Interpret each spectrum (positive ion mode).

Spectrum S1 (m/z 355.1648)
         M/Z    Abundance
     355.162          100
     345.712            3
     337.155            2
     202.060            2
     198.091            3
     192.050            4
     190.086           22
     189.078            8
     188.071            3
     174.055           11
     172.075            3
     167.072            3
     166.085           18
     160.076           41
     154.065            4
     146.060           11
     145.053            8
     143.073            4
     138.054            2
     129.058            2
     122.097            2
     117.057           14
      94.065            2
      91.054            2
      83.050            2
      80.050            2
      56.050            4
By mass alone: 94.065 C6H8N+, 91.054 C7H7+, 56.050 C3H6N+. Formula: undetermined. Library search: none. Observed at 4.6 min.

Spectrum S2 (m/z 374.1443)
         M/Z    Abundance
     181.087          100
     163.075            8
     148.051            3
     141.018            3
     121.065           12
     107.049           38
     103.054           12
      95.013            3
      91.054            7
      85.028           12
By mass alone: 121.065 C8H9O+, 107.049 C7H7O+, 103.054 C8H7+, 91.054 C7H7+, 85.028 C4H5O2+. Formula: undetermined. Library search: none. Observed at 4.7 min.

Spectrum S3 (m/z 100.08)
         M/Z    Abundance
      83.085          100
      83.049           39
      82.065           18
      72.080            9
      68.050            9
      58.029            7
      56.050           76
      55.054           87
Formula: undetermined. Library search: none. Observed at 4.8 min.

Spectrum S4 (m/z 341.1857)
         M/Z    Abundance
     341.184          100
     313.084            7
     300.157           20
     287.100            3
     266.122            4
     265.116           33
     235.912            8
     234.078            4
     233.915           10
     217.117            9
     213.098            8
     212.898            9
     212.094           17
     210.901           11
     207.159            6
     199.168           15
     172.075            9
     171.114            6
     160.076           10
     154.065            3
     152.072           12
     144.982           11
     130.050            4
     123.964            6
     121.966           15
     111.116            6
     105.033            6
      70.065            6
By mass alone: 130.050 C5H8NO3+, 111.116 C8H15+, 70.065 C4H8N+. Formula: undetermined. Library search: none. Observed at 5.6 min.

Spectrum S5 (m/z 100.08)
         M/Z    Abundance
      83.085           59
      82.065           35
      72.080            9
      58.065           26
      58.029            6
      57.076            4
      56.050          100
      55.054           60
Formula: undetermined. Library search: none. Observed at 6.4 min.

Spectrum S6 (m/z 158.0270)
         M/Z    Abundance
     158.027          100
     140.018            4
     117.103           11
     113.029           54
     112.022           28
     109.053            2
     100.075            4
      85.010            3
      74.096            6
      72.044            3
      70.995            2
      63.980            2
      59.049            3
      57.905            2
By mass alone: 72.044 C3H6NO+, 59.049 C3H7O+. Formula: undetermined. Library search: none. Observed at 6.9 min.

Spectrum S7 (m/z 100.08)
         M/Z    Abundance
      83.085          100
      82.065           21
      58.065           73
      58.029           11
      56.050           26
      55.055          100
Formula: undetermined. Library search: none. Observed at 7.0 min.

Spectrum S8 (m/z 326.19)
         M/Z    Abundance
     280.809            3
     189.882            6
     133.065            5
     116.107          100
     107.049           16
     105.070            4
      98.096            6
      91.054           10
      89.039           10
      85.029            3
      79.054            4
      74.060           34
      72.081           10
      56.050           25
By mass alone: 116.107 C6H14NO+, 107.049 C7H7O+, 98.096 C6H12N+, 91.054 C7H7+, 89.039 C7H5+, 74.060 C3H8NO+, 72.081 C4H10N+, 56.050 C3H6N+. Formula: undetermined. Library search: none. Observed at 7.1 min.

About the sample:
Sample origin: Homo sapiens
Instrument: Q Exactive
Sample: clinical group: resistant hypertension patients; extract: chloroform/methanol/water (1:3:1); smoking: NonSmoker; method: pHILIC, Q Exactive, positive mode MS/MS; material: urine
Data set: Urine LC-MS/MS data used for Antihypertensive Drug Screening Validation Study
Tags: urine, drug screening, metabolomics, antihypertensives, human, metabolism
